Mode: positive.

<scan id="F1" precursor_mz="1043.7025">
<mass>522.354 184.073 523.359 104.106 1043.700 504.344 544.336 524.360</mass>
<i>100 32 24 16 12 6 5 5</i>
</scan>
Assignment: The ion is C52H105N2O14P2+. Some main peaks are unassigned, so the spectrum may be mixed. RT 3.8 min.

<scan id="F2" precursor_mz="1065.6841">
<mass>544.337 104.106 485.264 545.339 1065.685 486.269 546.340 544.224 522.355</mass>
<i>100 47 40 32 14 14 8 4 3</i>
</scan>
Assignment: The ion is C52H104N2NaO14P2+. Some main peaks are unassigned, so the spectrum may be mixed. RT 3.8 min.

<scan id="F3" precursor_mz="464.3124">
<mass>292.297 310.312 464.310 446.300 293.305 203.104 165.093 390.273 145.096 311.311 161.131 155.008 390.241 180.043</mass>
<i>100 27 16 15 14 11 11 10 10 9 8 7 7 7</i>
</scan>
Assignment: The ion is C23H47NO6P+. RT 3.9 min.

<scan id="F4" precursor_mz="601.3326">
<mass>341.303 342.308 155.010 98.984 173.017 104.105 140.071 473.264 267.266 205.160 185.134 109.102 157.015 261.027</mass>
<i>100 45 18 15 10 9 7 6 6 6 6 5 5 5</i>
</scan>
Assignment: Likely the lipid LPI 18:0 (C27H53O12P, [M+H]+). This scan alone may not settle the call. Estimated probability 0.71. RT 4.0 min.
Peak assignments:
  98.984 H4O4P+
  155.010 C3H8O5P+
  267.266 C18H35O+
  341.303 C21H41O3+
  473.264 C24H42O7P+

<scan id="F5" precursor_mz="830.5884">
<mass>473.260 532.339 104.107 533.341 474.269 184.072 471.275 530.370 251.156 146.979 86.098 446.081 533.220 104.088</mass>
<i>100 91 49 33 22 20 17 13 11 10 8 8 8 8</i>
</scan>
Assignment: Best ion formula, uncertain: C45H85NO10P+. Estimated probability 0.62. RT 4.0 min.
Peak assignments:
  104.107 C5H14NO+
  146.979 C3HNO6+•
  184.072 C5H15NO4P+
  532.339 C27H51NO7P+

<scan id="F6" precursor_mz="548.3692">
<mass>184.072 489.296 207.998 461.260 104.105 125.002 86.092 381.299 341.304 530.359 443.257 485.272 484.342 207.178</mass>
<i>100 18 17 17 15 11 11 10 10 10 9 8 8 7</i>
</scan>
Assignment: Likely the lipid LPC 20:2 (C28H54NO7P, [M+H]+). Estimated probability 0.76. RT 4.0 min.
Peak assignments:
  184.072 C5H15NO4P+
  341.304 C21H41O3+
  381.299 C23H41O4+
  489.296 C25H46O7P+
  530.359 C28H53NO6P+

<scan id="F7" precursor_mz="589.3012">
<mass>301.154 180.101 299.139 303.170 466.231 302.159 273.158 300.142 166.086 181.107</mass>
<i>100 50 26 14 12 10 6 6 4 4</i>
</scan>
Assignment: C33H41N4O6+; most likely C33H40N4O6 as [M+H]+. No structure assigned. Class: Tetrapyrroles and derivatives. Estimated probability 0.93. RT 4.1 min.
Peak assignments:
  180.101 C10H14NO2+
  273.158 C16H21N2O2+
  299.139 C17H19N2O3+
  301.154 C17H21N2O3+
  303.170 C17H23N2O3+
  466.231 C26H32N3O5+
Candidates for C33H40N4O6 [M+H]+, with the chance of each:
  C=CC1=C(C)C(Cc2[nH]c(Cc3[nH]c(CC4NC(=O)C(C)=C4C=C)c(C)c3CCC(=O)O)c(CCC(=O)O)c2C)NC1=O (30%)
  C=CC1=C(C)C(Cc2[nH]c(Cc3[nH]c(CC4NC(=O)C(C=C)=C4C)c(C)c3CCC(=O)O)c(CCC(=O)O)c2C)NC1=O (in silico) (3%)
  something else (67%)

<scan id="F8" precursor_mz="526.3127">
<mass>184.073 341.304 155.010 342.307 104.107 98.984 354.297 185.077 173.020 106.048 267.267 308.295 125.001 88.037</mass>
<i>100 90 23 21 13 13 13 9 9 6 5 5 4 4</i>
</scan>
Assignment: A weak lead: LPS 18:0, C24H48NO9P, [M+H]+. Estimated probability 0.57. RT 4.1 min.
Peak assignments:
  98.984 H4O4P+
  104.107 C5H14NO+
  155.010 C3H8O5P+
  173.020 C3H10O6P+
  184.073 C5H15NO4P+
  267.267 C18H35O+
  308.295 C20H38NO+
  341.304 C21H41O3+
  354.297 C21H40NO3+

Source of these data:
Species: Mus musculus
MS platform: impact
Genotype: ApoE knockout
Material: feces
Data set: ApoE-Knockout Mice Hypoxia Antibiotics
